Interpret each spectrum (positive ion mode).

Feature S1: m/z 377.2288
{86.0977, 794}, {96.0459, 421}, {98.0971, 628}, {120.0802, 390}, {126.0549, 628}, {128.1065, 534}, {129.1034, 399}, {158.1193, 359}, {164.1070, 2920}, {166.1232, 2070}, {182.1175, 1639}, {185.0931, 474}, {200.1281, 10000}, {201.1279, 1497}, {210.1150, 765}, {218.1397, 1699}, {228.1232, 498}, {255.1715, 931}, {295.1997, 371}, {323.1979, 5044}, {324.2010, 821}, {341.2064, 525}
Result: Ion C17H33N2O7+, likely [M+H]+ of C17H32N2O7; structure open. Observed at 3.1 min.
Peaks:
98.0971 C6H12N+
126.0549 C6H8NO2+
128.1065 C7H14NO+
164.1070 C10H14NO+
166.1232 C10H16NO+
182.1175 C10H16NO2+ loss of C7H17NO5
185.0931 C8H13N2O3+ loss of C9H20O4
200.1281 C10H18NO3+ loss of C7H15NO4
201.1279 C14H17O+ loss of C3H16N2O6
218.1397 C10H20NO4+ loss of C7H13NO3
228.1232 C11H18NO4+ loss of C6H15NO3
255.1715 C13H23N2O3+ loss of C4H10O4
323.1979 C17H27N2O4+ loss of 3 H2O
341.2064 C17H29N2O5+ loss of 2 H2O

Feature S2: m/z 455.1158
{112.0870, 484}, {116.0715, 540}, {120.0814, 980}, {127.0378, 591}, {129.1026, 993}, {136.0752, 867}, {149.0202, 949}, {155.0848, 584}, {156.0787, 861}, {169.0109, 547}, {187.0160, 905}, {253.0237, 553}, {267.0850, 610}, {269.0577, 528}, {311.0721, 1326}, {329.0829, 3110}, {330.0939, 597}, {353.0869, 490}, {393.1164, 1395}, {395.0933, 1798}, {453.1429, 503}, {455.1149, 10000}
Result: Fragments with one fitting formula: 129.1026 C6H13N2O+, 120.0814 C8H10N+, 116.0715 C5H10NO2+, 112.0870 C5H10N3+. Observed at 3.1 min.

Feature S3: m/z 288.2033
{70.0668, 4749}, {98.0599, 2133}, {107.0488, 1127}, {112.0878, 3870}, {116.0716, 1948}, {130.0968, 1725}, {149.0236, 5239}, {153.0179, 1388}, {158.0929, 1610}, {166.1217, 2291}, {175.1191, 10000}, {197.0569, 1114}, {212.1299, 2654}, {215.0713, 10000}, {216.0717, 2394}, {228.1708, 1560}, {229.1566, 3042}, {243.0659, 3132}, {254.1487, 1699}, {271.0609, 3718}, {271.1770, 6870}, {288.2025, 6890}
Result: Ion formula C12H26N5O3+; adduct and structure open. Observed at 3.1 min.
Peaks:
98.0599 C5H8NO+ loss of C7H18N4O2
107.0488 C7H7O+ loss of C5H19N5O2
112.0878 C5H10N3+ loss of C7H16N2O3
116.0716 C5H10NO2+ loss of C7H16N4O
149.0236 C8H5O3+ loss of C4H21N5
158.0929 C6H12N3O2+ loss of C6H14N2O
166.1217 C8H14N4+•
175.1191 C6H15N4O2+ loss of C6H11NO
228.1708 C11H22N3O2+ loss of CH4N2O
229.1566 C11H21N2O3+ loss of CH5N3
271.1770 C12H23N4O3+ loss of NH3
288.2025 C12H26N5O3+ precursor
Structure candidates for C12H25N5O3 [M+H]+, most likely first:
LR dipeptide, CC(C)CC(N)C(=O)NC(CCCN=C(N)N)C(=O)O 7%
Arginylleucine, CC(C)CC(NC(=O)C(N)CCCNC(=N)N)C(=O)O 3%
CCC(C)C(NC(=O)C(N)CCCN=C(N)N)C(=O)O 3%
none of these 87%

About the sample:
Source given for the study: food metagenome
Acquired on: maXis
Study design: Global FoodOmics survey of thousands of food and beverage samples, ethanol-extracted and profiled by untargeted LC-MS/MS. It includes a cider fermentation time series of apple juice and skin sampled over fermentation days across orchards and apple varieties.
This injection: material: food; extract: ethanol-water; method: C18 reverse phase, positive ESI, maXis Impact HD
Data set: GFOP - Food - Plate1-26;28
